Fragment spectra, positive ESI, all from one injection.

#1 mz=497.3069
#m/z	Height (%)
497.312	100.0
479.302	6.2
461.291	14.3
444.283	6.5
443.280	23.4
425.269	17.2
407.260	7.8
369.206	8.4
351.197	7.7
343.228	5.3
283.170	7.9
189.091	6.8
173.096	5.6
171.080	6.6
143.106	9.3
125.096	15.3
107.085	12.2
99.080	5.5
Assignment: Losses from the precursor: 2 H2O to 461.291, 3 H2O to 443.280. Fragment formulas: 443.280 C27H39O5+, 425.269 C27H37O4+. Tentative composition C27H45O8+. Confidence 0.86. Elutes at 2.6 min.
Structure candidates for C27H44O8 [M+H]+, most likely first: Turkesterone, CC(C)(O)CCC(O)C(C)(O)C1CCC2(O)C3=CC(=O)C4CC(O)C(O)CC4(C)C3C(O)CC12C: 0.16; CC(O)(CO)CCC(O)C(C)(O)C1CCC2(O)C3=C(CCC12C)C1(C)CC(O)C(O)CC1C(=O)C3: 0.05; CC(C)(O)CCC(O)C(C)(O)C1CCC2(O)C3=CC(=O)C4(O)CC(O)C(O)CC4(C)C3CCC12C: 0.04; Malacosterone, CC(C)(O)CCC(O)C(C)(O)C1C(O)CC2(O)C3=CC(=O)C4CC(O)C(O)CC4(C)C3CCC12C: 0.03; other: 0.72

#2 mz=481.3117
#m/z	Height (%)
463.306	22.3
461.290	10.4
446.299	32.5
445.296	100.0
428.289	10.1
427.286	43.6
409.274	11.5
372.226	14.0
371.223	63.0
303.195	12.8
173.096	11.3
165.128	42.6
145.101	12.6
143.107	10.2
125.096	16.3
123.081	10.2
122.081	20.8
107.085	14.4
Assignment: Losses from the precursor: H2O to 463.306, 2 H2O to 445.296. Main product ions: 445.296 C27H41O5+, 427.286 C27H39O4+. [M+H]+ of C27H44O7, probably Ecdysterone, CC(C)(O)CCC(O)C(C)(O)C1CCC2(O)C3=CC(=O)C4CC(O)C(O)CC4(C)C3CCC12C. Class: Steroids and steroid derivatives. Confidence 0.73. Elutes at 2.6 min.
Structure candidates for C27H44O7 [M+H]+, most likely first: Ecdysterone, CC(C)(O)CCC(O)C(C)(O)C1CCC2(O)C3=CC(=O)C4CC(O)C(O)CC4(C)C3CCC12C: 0.73; CC(C)(O)CCC(O)C(C)(O)C1CCC(=O)C23CC(=O)C4CC(O)C(O)CC4(C)C2CCC13C: 0.03; other: 0.24

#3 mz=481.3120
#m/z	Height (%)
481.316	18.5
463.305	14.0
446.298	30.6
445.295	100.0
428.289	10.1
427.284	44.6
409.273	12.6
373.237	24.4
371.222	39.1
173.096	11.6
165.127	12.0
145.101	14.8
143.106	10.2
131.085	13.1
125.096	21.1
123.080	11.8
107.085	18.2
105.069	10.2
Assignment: Losses from the precursor: H2O to 463.305, 2 H2O to 445.295, 3 H2O to 427.284. [M+H]+ of C27H44O7, probably Ecdysterone, CC(C)(O)CCC(O)C(C)(O)C1CCC2(O)C3=CC(=O)C4CC(O)C(O)CC4(C)C3CCC12C. A better scan would help confirm this. Confidence 0.72. Elutes at 2.8 min.
Structure candidates for C27H44O7 [M+H]+, most likely first: Ecdysterone, CC(C)(O)CCC(O)C(C)(O)C1CCC2(O)C3=CC(=O)C4CC(O)C(O)CC4(C)C3CCC12C: 0.72; CC(C)(O)CCC(O)C(C)(O)C1CCC(=O)C23CC(=O)C4CC(O)C(O)CC4(C)C2CCC13C: 0.03; other: 0.25

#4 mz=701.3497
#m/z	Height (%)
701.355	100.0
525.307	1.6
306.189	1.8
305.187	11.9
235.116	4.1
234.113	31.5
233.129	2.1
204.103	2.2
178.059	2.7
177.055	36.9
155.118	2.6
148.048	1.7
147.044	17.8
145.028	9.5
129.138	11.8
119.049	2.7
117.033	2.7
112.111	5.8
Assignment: Fragments: 234.113 C13H16NO3+, 177.055 C10H9O3+. Tentatively COc1cc(C=CC(=O)NCCCNCCCCN(CCCNC(=O)C=Cc2ccc(O)c(OC)c2)C(=O)C=Cc2ccc(O)cc2)ccc1O (C39H48N4O8, [M+H]+). Confidence 0.56. Elutes at 3.0 min.
Structure candidates for C39H48N4O8 [M+H]+, most likely first: COc1cc(C=CC(=O)NCCCNCCCCN(CCCNC(=O)C=Cc2ccc(O)c(OC)c2)C(=O)C=Cc2ccc(O)cc2)ccc1O: 0.56; other: 0.44

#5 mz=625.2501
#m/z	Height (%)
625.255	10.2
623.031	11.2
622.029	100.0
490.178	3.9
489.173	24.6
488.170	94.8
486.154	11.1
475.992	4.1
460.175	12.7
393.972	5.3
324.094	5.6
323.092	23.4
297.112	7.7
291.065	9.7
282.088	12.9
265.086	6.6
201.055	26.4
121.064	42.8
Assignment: Fragment formulas: 488.170 C28H26NO7+, 201.055 C12H9O3+, 121.064 C8H9O+. C36H37N2O8+; most likely C36H36N2O8 as [M+H]+. No structure assigned. Confidence 0.96. Elutes at 3.7 min.
Structure candidates for C36H36N2O8 [M+H]+, most likely first: Cannabisin D, COc1cc(C2c3cc(O)c(OC)cc3C=C(C(=O)NCCc3ccc(O)cc3)C2C(=O)NCCc2ccc(O)cc2)ccc1O: 0.14; Grossamide or its isomer, COc1cc(C2Oc3c(OC)cc(C=CC(=O)NCCc4ccc(O)cc4)cc3C2C(=O)NCCc2ccc(O)cc2)ccc1O: 0.08; COc1cc(C2c3cc(O)c(OC)cc3C(=CC(=O)NCCc3ccc(O)cc3)C2C(=O)NCCc2ccc(O)cc2)ccc1O: 0.05; COc1cc(C=C(Oc2ccc(C=CC(=O)NCCc3ccc(O)cc3)cc2OC)C(=O)NCCc2ccc(O)cc2)ccc1O: 0.03; other: 0.70

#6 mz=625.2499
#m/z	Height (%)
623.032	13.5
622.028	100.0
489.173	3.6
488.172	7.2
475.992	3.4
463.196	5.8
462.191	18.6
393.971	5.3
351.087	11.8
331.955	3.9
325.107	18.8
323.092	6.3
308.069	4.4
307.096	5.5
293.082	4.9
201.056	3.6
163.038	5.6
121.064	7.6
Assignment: Main product ions: 488.172 C28H26NO7+, 462.191 C27H28NO6+, 325.107 C19H17O5+, 323.092 C19H15O5+, 163.038 C9H7O3+, 121.064 C8H9O+. Ion formula C36H37N2O8+; adduct and structure open. Much of the strong signal is not assigned to this ion. Elutes at 4.2 min.

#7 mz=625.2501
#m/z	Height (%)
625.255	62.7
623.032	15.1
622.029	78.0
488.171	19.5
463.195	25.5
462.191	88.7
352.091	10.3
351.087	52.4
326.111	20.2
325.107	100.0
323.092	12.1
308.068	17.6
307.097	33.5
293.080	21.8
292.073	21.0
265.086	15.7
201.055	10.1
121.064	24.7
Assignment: Tentatively Grossamide or its isomer, COc1cc(C2Oc3c(OC)cc(C=CC(=O)NCCc4ccc(O)cc4)cc3C2C(=O)NCCc2ccc(O)cc2)ccc1O (C36H36N2O8, [M+H]+). A better scan would help confirm this. Confidence 0.51. Elutes at 4.4 min.
Structure candidates for C36H36N2O8 [M+H]+, most likely first: Grossamide or its isomer, COc1cc(C2Oc3c(OC)cc(C=CC(=O)NCCc4ccc(O)cc4)cc3C2C(=O)NCCc2ccc(O)cc2)ccc1O: 0.51; Cannabisin D, COc1cc(C2c3cc(O)c(OC)cc3C=C(C(=O)NCCc3ccc(O)cc3)C2C(=O)NCCc2ccc(O)cc2)ccc1O: 0.03; COc1cc(C=C(Oc2ccc(C=CC(=O)NCCc3ccc(O)cc3)cc2OC)C(=O)NCCc2ccc(O)cc2)ccc1O: 0.03; COc1cc(C=C(C(=O)NCCc2ccc(O)cc2)C(=Cc2ccc(O)c(OC)c2)C(=O)NCCc2ccc(O)cc2)ccc1O: 0.03; other: 0.40

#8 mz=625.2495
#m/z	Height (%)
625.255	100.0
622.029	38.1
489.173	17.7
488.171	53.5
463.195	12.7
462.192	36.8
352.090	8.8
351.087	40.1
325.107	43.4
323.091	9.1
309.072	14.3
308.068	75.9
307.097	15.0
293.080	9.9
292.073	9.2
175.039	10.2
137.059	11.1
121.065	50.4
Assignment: [M+H]+ of C36H36N2O8; probably Grossamide or its isomer, COc1cc(C2Oc3c(OC)cc(C=CC(=O)NCCc4ccc(O)cc4)cc3C2C(=O)NCCc2ccc(O)cc2)ccc1O or a near isomer. Confidence 0.72. Elutes at 4.4 min.
Structure candidates for C36H36N2O8 [M+H]+, most likely first: Grossamide or its isomer, COc1cc(C2Oc3c(OC)cc(C=CC(=O)NCCc4ccc(O)cc4)cc3C2C(=O)NCCc2ccc(O)cc2)ccc1O: 0.27; COc1ccc(C=C(Oc2ccc(C=CC(=O)NCCc3ccc(O)cc3)cc2OC)C(=O)NCCc2ccc(O)cc2)cc1O: 0.10; COc1cc(C=C(Oc2ccc(C=CC(=O)NCCc3ccc(O)cc3)cc2OC)C(=O)NCCc2ccc(O)cc2)ccc1O: 0.08; other: 0.55

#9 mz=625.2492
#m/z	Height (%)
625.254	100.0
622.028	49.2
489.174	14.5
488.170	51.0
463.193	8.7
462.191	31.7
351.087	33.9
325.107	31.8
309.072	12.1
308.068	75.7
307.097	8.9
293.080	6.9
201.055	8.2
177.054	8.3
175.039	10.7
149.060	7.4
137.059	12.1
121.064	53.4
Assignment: Fragment formulas: 488.170 C28H26NO7+, 351.087 C20H15O6+, 325.107 C19H17O5+, 121.064 C8H9O+. [M+H]+ of C36H36N2O8; probably Grossamide or its isomer, COc1cc(C2Oc3c(OC)cc(C=CC(=O)NCCc4ccc(O)cc4)cc3C2C(=O)NCCc2ccc(O)cc2)ccc1O or a near isomer. Confidence 0.72. Elutes at 4.5 min.
Structure candidates for C36H36N2O8 [M+H]+, most likely first: Grossamide or its isomer, COc1cc(C2Oc3c(OC)cc(C=CC(=O)NCCc4ccc(O)cc4)cc3C2C(=O)NCCc2ccc(O)cc2)ccc1O: 0.27; COc1ccc(C=C(Oc2ccc(C=CC(=O)NCCc3ccc(O)cc3)cc2OC)C(=O)NCCc2ccc(O)cc2)cc1O: 0.10; COc1cc(C=C(Oc2ccc(C=CC(=O)NCCc3ccc(O)cc3)cc2OC)C(=O)NCCc2ccc(O)cc2)ccc1O: 0.08; other: 0.55

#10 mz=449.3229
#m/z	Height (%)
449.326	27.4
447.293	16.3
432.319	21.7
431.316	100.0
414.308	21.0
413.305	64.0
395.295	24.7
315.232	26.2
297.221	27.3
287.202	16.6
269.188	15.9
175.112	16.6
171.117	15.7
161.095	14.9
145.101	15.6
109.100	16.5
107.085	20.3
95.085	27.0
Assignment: Losses from the precursor: H2O to 431.316, 2 H2O to 413.305, 3 H2O to 395.295. Main product ions: 431.316 C27H43O4+, 413.305 C27H41O3+, 95.085 C7H11+. Tentative composition C27H45O5+. Confidence 0.67. Elutes at 4.5 min.
Structure candidates for C27H44O5 [M+H]+, most likely first: 2-Deoxyecdysone, CC(C(O)CCC(C)(C)O)C1CCC2(O)C3=CC(=O)C4CC(O)CCC4(C)C3CCC12C: 0.20; 22-Deoxyecdysone, CC(CCCC(C)(C)O)C1CCC2(O)C3=CC(=O)C4CC(O)C(O)CC4(C)C3CCC12C: 0.04; 25-deoxyecdysone, CC(C)CCC(O)C(C)C1CCC2(O)C3=CC(=O)C4CC(O)C(O)CC4(C)C3CCC12C: 0.04; other: 0.72

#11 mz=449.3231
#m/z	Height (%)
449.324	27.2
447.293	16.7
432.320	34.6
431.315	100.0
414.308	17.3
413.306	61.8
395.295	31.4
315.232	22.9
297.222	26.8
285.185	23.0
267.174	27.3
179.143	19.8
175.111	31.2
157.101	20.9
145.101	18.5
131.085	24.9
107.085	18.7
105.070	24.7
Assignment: Losses from the precursor: H2O to 431.315, 2 H2O to 413.306, 3 H2O to 395.295. Fragments: 431.315 C27H43O4+, 395.295 C27H39O2+. Tentative composition C27H45O5+. Confidence 0.80. Elutes at 4.6 min.
Structure candidates, most likely first: CC(CCCC(CO)C(=O)O)C1CCC2C3C(O)CC4CC(O)CCC4(C)C3CC(O)C12C as [M+H-H2O]+: 0.07; 2-Deoxyecdysone, CC(C(O)CCC(C)(C)O)C1CCC2(O)C3=CC(=O)C4CC(O)CCC4(C)C3CCC12C as [M+H]+: 0.04; other: 0.89

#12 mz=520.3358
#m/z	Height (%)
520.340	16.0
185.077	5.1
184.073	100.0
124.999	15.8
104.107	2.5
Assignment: Peaks explained: 184.073 C5H15NO4P+, 124.999 C2H6O4P+. C26H51NO7P+; most likely C26H50NO7P as [M+H]+. No structure assigned. Confidence 0.97. Elutes at 6.4 min.

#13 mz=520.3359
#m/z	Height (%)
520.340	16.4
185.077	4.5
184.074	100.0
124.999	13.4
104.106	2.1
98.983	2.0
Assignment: Main product ions: 184.074 C5H15NO4P+, 124.999 C2H6O4P+. C26H51NO7P+; most likely C26H50NO7P as [M+H]+. No structure assigned. Class: Glycerophospholipids. Confidence 0.97. Elutes at 6.4 min.

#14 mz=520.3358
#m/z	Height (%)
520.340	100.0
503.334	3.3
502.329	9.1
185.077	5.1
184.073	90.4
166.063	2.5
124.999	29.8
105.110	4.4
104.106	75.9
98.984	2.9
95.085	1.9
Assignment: Losses from the precursor: H2O to 502.329. Fragments: 502.329 C26H49NO6P+, 184.073 C5H15NO4P+, 124.999 C2H6O4P+, 104.106 C5H14NO+. C26H51NO7P+; most likely C26H50NO7P as [M+H]+. No structure assigned. Confidence 0.97. Elutes at 6.5 min.

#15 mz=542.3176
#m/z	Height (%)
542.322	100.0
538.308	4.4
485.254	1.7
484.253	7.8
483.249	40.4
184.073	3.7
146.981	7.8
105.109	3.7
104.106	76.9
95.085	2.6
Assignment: Losses from the precursor: C3H9N to 483.249. Fragments: 483.249 C23H41NaO7P+, 146.981 C2H5NaO4P+, 104.106 C5H14NO+. C26H50NNaO7P+; most likely C26H50NO7P as [M+Na]+. No structure assigned. Class: Glycerophospholipids. Confidence 0.95. Elutes at 6.5 min.

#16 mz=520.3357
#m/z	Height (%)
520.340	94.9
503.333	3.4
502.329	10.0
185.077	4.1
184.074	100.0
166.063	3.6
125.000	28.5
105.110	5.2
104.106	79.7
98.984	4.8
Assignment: Losses from the precursor: H2O to 502.329. Peaks explained: 502.329 C26H49NO6P+, 184.074 C5H15NO4P+, 125.000 C2H6O4P+, 104.106 C5H14NO+. C26H51NO7P+; most likely C26H50NO7P as [M+H]+. No structure assigned. Confidence 0.97. Elutes at 6.5 min.

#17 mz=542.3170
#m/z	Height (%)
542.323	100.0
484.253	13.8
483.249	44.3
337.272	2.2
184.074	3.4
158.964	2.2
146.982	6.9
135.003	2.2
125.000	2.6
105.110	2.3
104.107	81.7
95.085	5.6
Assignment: Losses from the precursor: C3H9N to 483.249. Assigned ions: 483.249 C23H41NaO7P+, 146.982 C2H5NaO4P+, 104.107 C5H14NO+. C26H50NNaO7P+; most likely C26H50NO7P as [M+Na]+. No structure assigned. Confidence 0.94. Elutes at 6.5 min.

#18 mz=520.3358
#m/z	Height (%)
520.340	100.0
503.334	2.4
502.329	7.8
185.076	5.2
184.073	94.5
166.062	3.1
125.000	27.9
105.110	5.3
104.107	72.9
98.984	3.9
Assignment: C26H51NO7P+; most likely C26H50NO7P as [M+H]+. No structure assigned. Confidence 0.97. Elutes at 6.5 min.

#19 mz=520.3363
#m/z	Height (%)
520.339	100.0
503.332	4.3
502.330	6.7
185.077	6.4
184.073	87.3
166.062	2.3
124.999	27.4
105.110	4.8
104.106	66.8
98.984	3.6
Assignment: Main product ions: 502.330 C26H49NO6P+, 184.073 C5H15NO4P+, 124.999 C2H6O4P+, 104.106 C5H14NO+. C26H51NO7P+; most likely C26H50NO7P as [M+H]+. No structure assigned. Confidence 0.97. Elutes at 6.5 min.

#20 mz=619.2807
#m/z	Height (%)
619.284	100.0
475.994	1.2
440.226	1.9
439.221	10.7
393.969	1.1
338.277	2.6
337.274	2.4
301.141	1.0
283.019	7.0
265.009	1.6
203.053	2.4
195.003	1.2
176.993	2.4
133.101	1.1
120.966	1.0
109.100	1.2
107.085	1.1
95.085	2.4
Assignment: Fragment formulas: 439.221 C21H37NaO6P+, 337.274 C21H37O3+, 283.019 C6H13NaO9P+. Tentatively the lipid LPI 18:2 (C27H49O12P, [M+Na]+). Confidence 0.54. Elutes at 7.1 min.

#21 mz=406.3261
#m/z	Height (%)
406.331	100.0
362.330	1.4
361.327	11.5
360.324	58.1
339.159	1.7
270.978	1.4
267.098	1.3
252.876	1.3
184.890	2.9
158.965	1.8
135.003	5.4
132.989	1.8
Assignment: Losses from the precursor: CH2O2 to 360.324. Tentatively 4-hydroxy-1-octadecylpyrrolidine-2-carboxylic acid, CCCCCCCCCCCCCCCCCCN1CC(O)CC1C(=O)O or a related isomer (C23H45NO3, [M+Na]+). Confidence 0.58. Elutes at 9.2 min.

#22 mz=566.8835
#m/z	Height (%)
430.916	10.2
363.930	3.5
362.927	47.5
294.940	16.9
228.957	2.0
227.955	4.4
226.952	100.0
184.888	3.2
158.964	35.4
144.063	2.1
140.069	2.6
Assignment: Reads as inorganic or metal-containing ion. Confidence 0.80. Elutes at 9.6 min.

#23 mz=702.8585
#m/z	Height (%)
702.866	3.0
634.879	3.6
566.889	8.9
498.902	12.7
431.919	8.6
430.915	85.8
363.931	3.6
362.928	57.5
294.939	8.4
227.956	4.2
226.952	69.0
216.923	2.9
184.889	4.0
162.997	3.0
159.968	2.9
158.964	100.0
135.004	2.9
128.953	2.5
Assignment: Probably not a sample metabolite as such: salt cluster ion, C10H6O16F6Na9+. Confidence 0.91. Elutes at 9.6 min.

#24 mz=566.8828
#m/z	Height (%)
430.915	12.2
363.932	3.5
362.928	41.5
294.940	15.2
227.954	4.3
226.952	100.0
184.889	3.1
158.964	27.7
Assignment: Reads as inorganic or metal-containing ion. Confidence 0.80. Elutes at 9.7 min.

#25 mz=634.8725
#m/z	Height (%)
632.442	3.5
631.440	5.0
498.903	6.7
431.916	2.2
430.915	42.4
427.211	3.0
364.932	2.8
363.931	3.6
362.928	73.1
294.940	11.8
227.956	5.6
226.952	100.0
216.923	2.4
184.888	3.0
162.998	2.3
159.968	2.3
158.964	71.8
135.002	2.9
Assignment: Reads as inorganic or metal-containing ion. Confidence 0.80. Elutes at 9.7 min.

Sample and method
Source: Tradescantia virginiana
MS platform: maXis
Preparation in this study: Freeze-dried plant material extracted three times with methanol; analysed on a maXis QTOF mass spectrometer.
Sample metadata: method: maXis QTOF; extract: methanol; material: root
Dataset: Tradescantia virginiana aerial and root extracts
